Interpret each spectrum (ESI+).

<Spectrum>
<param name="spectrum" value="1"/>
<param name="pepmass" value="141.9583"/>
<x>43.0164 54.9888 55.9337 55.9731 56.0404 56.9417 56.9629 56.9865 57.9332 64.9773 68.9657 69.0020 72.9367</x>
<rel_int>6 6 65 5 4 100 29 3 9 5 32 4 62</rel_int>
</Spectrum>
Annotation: Reads as inorganic or metal-containing ion. (p = 0.80). tR 17 s.

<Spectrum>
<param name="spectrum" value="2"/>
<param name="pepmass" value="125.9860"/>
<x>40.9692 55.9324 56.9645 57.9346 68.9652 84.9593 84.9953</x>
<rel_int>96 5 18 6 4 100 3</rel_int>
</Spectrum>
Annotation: Reads as inorganic or metal-containing ion. (p = 0.80). tR 17 s.

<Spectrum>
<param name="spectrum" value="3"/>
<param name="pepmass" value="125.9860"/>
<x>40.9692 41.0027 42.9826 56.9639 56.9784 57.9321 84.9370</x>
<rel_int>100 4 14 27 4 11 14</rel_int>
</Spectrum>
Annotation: Reads as inorganic or metal-containing ion. (p = 0.80). tR 18 s.

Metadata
Species: Thapsia garganica
Preparation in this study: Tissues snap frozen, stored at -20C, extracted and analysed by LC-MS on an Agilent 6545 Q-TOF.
Dataset: Thapsia Chemical Defense
